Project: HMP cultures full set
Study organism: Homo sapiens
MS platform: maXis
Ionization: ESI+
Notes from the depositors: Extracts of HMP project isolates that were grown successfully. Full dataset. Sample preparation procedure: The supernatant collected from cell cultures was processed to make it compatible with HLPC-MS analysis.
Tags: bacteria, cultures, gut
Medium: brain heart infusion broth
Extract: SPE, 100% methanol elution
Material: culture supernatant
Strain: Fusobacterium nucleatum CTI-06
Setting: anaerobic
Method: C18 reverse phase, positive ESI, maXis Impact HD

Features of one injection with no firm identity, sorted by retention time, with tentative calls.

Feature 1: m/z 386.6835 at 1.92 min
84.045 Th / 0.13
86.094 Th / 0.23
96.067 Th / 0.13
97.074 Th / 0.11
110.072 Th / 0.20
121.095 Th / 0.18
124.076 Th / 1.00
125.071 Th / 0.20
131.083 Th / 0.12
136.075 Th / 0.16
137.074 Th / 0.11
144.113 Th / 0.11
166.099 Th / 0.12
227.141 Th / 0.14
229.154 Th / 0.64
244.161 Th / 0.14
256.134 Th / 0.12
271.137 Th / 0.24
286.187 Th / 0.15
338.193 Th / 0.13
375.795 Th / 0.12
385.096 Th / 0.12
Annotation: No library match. Formula: undetermined. Small ions: 124.076 C7H10NO+, 84.045 C4H6NO+.

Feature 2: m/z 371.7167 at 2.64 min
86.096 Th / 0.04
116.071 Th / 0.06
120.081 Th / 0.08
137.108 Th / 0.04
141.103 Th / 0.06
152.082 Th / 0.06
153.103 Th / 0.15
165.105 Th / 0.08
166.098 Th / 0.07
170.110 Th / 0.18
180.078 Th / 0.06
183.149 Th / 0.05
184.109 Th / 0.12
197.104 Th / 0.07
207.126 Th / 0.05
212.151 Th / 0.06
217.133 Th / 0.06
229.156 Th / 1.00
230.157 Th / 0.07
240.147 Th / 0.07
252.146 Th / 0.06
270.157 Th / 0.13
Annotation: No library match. Formula: undetermined. Small ions: 141.103 C7H13N2O+, 116.071 C5H10NO2+.

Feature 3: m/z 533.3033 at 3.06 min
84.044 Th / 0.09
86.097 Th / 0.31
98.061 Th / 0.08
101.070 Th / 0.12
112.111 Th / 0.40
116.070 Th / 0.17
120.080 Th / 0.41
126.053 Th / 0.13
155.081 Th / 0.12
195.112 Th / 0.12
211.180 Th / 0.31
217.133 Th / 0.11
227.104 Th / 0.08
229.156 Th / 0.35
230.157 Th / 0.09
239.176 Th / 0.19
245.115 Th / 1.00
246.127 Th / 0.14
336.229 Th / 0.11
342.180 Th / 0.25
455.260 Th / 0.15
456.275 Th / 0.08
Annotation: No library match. Formula candidates: C29H45N2O5S+ 0.21. Small ions: 116.070 C5H10NO2+, 112.111 C7H14N+, 101.070 C4H9N2O+, 86.097 C5H12N+, 84.044 C4H6NO+. Possible markers: 86.097 (leucine or isoleucine immonium).

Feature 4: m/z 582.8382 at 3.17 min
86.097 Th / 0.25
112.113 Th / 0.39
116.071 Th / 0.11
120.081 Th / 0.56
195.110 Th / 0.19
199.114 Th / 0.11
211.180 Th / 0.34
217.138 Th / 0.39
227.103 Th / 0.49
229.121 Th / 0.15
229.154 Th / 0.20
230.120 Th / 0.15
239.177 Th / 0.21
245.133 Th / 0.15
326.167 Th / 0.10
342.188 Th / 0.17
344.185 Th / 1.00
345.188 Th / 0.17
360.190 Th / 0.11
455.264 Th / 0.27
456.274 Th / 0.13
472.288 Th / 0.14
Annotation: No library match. Formula: undetermined. Small ions: 116.071 C5H10NO2+, 86.097 C5H12N+. Possible markers: 86.097 (leucine or isoleucine immonium).

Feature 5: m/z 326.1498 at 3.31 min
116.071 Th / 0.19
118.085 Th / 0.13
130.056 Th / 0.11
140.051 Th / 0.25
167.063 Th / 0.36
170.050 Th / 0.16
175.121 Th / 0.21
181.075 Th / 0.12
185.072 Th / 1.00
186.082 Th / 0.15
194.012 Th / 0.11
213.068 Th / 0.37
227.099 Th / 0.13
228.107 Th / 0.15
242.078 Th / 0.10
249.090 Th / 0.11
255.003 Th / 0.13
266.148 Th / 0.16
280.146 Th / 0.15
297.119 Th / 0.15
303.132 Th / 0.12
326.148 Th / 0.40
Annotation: Composition C18H20N3O3+; not identified further. This scan alone may not settle the call.

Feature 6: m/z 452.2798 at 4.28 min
83.084 Th / 0.13 "C6H11+"
110.979 Th / 0.06
111.080 Th / 0.09 "C7H11O+"
115.075 Th / 0.11 "C6H11O2+"
142.061 Th / 0.09
155.006 Th / 0.10
183.072 Th / 0.08
237.220 Th / 0.13 "C16H29O+"
257.009 Th / 0.07
280.265 Th / 0.18 "C18H34NO+"
311.212 Th / 0.10
311.259 Th / 1.00 "C19H35O3+"
311.824 Th / 0.08
312.260 Th / 0.19
324.364 Th / 0.07
337.161 Th / 0.07
342.139 Th / 0.07
344.358 Th / 0.10
347.684 Th / 0.11
384.193 Th / 0.08
392.212 Th / 0.07
397.112 Th / 0.09
Annotation: Probably LPE 16:1, C21H42NO7P, as [M+H]+. This scan alone may not settle the call. (p = 0.86)
